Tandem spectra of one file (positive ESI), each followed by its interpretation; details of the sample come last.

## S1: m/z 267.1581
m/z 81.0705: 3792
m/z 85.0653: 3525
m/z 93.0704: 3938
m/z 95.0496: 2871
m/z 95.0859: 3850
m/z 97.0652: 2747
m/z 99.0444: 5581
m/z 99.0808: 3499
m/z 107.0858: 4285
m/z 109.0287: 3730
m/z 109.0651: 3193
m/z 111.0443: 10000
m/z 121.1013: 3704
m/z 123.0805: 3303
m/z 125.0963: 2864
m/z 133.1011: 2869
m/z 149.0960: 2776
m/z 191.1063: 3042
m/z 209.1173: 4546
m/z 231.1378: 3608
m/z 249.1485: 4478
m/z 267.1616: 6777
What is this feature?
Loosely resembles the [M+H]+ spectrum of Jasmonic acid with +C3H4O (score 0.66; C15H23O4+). Candidate ion formulas, none certain: C15H23O4+ (score 0.88, explains 100%). Assuming C15H23O4+: peaks explained: 249.1485 C15H21O3+, 231.1378 C15H19O2+, 209.1173 C12H17O3+, 191.1063 C12H15O2+, 149.0960 C10H13O+, 125.0963 C8H13O+, 123.0805 C8H11O+, 121.1013 C9H13+, 111.0443 C6H7O2+, 109.0651 C7H9O+, 109.0287 C6H5O2+, 107.0858 C8H11+, 99.0808 C6H11O+, 99.0444 C5H7O2+, 97.0652 C6H9O+, 95.0859 C7H11+, 95.0496 C6H7O+, 93.0704 C7H9+, 85.0653 C5H9O+, 81.0705 C6H9+. Neutral losses: H2O to 249.1485, 2 H2O to 231.1378, C6H10O4 to 121.1013. Retention 239 s.

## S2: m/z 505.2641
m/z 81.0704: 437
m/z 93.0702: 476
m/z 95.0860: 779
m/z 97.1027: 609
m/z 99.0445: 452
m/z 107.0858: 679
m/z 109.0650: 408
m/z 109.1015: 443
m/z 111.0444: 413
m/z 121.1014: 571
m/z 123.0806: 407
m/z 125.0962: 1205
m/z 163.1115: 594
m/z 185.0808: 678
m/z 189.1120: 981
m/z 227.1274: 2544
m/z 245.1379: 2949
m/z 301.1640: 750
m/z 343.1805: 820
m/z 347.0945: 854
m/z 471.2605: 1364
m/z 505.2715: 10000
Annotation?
Candidate ion formulas, none certain: C24H41O11+ (score 0.77, explains 86%). Top candidate: [M+H]+ of C24H40O11. Assuming C24H41O11+: peaks explained: 301.1640 C15H25O6+, 245.1379 C12H21O5+, 227.1274 C12H19O4+, 189.1120 C9H17O4+, 185.0808 C9H13O4+, 163.1115 C11H15O+, 125.0962 C8H13O+, 123.0806 C8H11O+, 121.1014 C9H13+, 111.0444 C6H7O2+, 109.1015 C8H13+, 109.0650 C7H9O+, 107.0858 C8H11+, 99.0445 C5H7O2+, 95.0860 C7H11+, 93.0702 C7H9+, 81.0704 C6H9+. Retention 241 s.

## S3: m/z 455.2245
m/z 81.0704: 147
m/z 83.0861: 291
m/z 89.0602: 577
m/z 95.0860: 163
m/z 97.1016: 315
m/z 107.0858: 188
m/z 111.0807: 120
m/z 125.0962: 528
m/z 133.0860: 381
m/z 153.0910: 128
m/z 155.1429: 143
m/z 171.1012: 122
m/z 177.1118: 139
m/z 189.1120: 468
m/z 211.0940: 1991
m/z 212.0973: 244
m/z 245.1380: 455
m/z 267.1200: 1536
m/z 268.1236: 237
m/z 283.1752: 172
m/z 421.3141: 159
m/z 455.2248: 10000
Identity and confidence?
Ion formula probably C21H36NaO9+. Retention 239 s.
Fragment ions: 455.2248 = precursor; 283.1752 = C12H27O7+; 267.1200 = C12H20NaO5+; 245.1380 = C12H21O5+; 211.0940 = C9H16NaO4+; 189.1120 = C9H17O4+; 177.1118 = C8H17O4+; 171.1012 = C9H15O3+; 155.1429 = C10H19O+; 153.0910 = C9H13O2+; 125.0962 = C8H13O+; 111.0807 = C7H11O+; 107.0858 = C8H11+; 97.1016 = C7H13+; 95.0860 = C7H11+; 89.0602 = C4H9O2+; 83.0861 = C6H11+; 81.0704 = C6H9+

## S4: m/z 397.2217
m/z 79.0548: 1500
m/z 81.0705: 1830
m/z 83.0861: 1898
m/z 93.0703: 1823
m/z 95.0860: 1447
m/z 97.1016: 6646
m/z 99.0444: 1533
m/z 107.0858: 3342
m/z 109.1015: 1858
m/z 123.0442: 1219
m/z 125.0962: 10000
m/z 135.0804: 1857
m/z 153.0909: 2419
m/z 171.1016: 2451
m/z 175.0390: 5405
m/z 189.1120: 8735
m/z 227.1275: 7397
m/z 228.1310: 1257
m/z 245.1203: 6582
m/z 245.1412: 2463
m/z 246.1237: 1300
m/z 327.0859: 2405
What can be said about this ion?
Candidate ion formulas, none certain: C21H33O7+ (score 0.66, explains 81%). Top candidate: [M+H]+ of C21H32O7. Assuming C21H33O7+: assigned ions: 227.1275 C12H19O4+, 189.1120 C9H17O4+, 175.0390 C10H7O3+, 171.1016 C9H15O3+, 153.0909 C9H13O2+, 135.0804 C9H11O+, 125.0962 C8H13O+, 123.0442 C7H7O2+, 109.1015 C8H13+, 107.0858 C8H11+, 99.0444 C5H7O2+, 97.1016 C7H13+, 95.0860 C7H11+, 93.0703 C7H9+, 83.0861 C6H11+, 81.0705 C6H9+, 79.0548 C6H7+. Retention 240 s.

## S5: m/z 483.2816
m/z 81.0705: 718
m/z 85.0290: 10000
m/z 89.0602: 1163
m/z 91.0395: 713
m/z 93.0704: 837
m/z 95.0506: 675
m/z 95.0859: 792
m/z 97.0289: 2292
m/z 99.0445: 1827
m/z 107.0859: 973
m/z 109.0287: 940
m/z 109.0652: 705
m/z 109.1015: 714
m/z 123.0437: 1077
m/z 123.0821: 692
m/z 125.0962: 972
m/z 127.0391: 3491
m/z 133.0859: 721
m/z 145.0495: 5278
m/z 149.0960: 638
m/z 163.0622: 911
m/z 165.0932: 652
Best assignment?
Candidate ion formulas, none certain: C23H39N4O7+ (score 0.08, explains 93%). Small ions: 127.0391 C6H7O3+, 125.0962 C8H13O+, 109.1015 C8H13+, 109.0652 C7H9O+, 109.0287 C6H5O2+, 107.0859 C8H11+, 99.0445 C5H7O2+, 97.0289 C5H5O2+, 95.0859 C7H11+, 93.0704 C7H9+, 91.0395 C3H7O3+, 89.0602 C4H9O2+, 85.0290 C4H5O2+, 81.0705 C6H9+. Retention 241 s.

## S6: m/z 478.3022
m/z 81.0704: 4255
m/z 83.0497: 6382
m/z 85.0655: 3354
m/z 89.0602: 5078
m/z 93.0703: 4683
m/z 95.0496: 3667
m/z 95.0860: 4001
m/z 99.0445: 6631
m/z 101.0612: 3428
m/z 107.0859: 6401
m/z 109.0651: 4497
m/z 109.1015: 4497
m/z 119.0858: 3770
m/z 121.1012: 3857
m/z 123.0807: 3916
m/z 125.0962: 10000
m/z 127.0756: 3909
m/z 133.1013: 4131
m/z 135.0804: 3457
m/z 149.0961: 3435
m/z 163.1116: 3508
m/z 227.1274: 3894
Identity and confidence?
Ion formula probably C23H44NO9+. (p = 0.58). Retention 240 s.
Fragment ions: 227.1274 = C12H19O4+; 163.1116 = C11H15O+; 149.0961 = C10H13O+; 135.0804 = C9H11O+; 127.0756 = C7H11O2+; 125.0962 = C8H13O+; 123.0807 = C8H11O+; 121.1012 = C9H13+; 119.0858 = C9H11+; 109.1015 = C8H13+; 109.0651 = C7H9O+; 107.0859 = C8H11+; 99.0445 = C5H7O2+; 95.0860 = C7H11+; 95.0496 = C6H7O+; 93.0703 = C7H9+; 89.0602 = C4H9O2+; 85.0655 = C5H9O+; 83.0497 = C5H7O+; 81.0704 = C6H9+

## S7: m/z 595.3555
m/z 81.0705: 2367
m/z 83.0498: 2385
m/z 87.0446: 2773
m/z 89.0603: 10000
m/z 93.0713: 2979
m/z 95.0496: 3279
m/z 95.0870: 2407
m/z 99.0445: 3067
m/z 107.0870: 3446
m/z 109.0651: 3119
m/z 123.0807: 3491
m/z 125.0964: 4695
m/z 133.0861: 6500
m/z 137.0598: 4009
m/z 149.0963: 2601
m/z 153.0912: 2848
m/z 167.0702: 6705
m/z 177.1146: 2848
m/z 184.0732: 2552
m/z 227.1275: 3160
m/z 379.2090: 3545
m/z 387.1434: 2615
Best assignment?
Small ions: 149.0963 C10H13O+, 125.0964 C8H13O+, 123.0807 C8H11O+, 109.0651 C7H9O+, 99.0445 C5H7O2+, 95.0496 C6H7O+, 89.0603 C4H9O2+, 87.0446 C4H7O2+, 83.0498 C5H7O+, 81.0705 C6H9+. Possible markers: 89.0603 (polyethylene glycol unit). Retention 241 s.

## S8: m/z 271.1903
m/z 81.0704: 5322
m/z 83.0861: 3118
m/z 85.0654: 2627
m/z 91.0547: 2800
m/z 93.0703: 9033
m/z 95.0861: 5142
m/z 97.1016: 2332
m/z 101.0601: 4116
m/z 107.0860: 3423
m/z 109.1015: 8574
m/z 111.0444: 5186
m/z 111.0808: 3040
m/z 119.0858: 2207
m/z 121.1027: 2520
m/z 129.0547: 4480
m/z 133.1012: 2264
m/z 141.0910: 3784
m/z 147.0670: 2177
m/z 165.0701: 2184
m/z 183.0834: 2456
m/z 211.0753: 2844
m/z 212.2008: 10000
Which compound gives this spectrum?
Ion C15H27O4+, likely [M+H]+ of C15H26O4; structure open. (p = 0.89). Retention 241 s.
Fragment ions: 141.0910 = C8H13O2+; 129.0547 = C6H9O3+; 119.0858 = C9H11+; 111.0808 = C7H11O+; 111.0444 = C6H7O2+; 109.1015 = C8H13+; 107.0860 = C8H11+; 101.0601 = C5H9O2+; 97.1016 = C7H13+; 95.0861 = C7H11+; 93.0703 = C7H9+; 91.0547 = C7H7+; 85.0654 = C5H9O+; 83.0861 = C6H11+; 81.0704 = C6H9+

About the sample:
Listed for the study as a whole: Homo sapiens, environmental samples
Acquired on: Orbitrap (Q-Exactive)
Study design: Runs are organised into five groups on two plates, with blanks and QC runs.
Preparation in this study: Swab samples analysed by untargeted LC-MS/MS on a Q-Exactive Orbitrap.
Material: swab
Accession: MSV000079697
